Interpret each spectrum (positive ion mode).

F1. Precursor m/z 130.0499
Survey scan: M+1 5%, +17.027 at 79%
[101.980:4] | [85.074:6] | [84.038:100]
Tentative composition C5H8NO3+. Some main peaks are unassigned, so the spectrum may be mixed. RT = 365 s Collision energy 35.

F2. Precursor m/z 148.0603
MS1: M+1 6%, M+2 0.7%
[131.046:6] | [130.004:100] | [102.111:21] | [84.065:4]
The ion is C5H10NO4+. A better scan would help confirm this. Some main peaks are unassigned, so the spectrum may be mixed. RT = 366 s Collision energy 35.

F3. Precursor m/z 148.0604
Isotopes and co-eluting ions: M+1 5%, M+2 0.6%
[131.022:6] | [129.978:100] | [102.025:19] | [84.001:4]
The ion is C5H10NO4+. A better scan would help confirm this. Some main peaks are unassigned, so the spectrum may be mixed. RT = 369 s Collision energy 35.

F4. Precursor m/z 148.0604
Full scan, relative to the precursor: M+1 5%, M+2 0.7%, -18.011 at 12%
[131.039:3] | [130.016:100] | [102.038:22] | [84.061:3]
Tentative composition C5H10NO4+. A better scan would help confirm this. Some main peaks are unassigned, so the spectrum may be mixed. RT = 373 s Collision energy 35.

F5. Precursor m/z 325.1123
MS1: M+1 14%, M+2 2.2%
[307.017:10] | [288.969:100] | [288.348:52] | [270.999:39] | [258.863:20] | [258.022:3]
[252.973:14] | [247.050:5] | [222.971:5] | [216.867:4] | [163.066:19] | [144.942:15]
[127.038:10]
Tentative composition C12H21O10+. The call may need more than this one scan. Some main peaks are unassigned, so the spectrum may be mixed. RT = 374 s Collision energy 35.

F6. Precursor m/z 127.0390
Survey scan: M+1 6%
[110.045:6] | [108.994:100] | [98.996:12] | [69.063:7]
Tentative composition C6H7O3+. Some main peaks are unassigned, so the spectrum may be mixed. RT = 374 s Collision energy 35.

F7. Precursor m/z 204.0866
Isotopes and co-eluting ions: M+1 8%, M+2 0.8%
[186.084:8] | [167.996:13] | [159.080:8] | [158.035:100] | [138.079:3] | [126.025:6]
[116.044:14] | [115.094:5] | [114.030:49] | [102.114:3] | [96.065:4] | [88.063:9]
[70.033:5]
Tentative composition C8H14NO5+. A better scan would help confirm this. Some main peaks are unassigned, so the spectrum may be mixed. RT = 376 s Collision energy 35.

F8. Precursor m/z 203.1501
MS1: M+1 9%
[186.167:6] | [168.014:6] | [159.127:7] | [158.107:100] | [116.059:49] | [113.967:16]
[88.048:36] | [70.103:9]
Tentative composition C8H19N4O2+. A better scan would help confirm this. Some main peaks are unassigned, so the spectrum may be mixed. RT = 378 s Collision energy 35.

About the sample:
Organism listed for the study: Cucurbita maxima
Instrument: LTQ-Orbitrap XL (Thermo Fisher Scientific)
Run details: isolate: KDRI2022_SE67_CM0001; treatment: boiled; tissue: fruit; organism: Cucurbita maxima
Study: LC-MS analysis of boiled squash
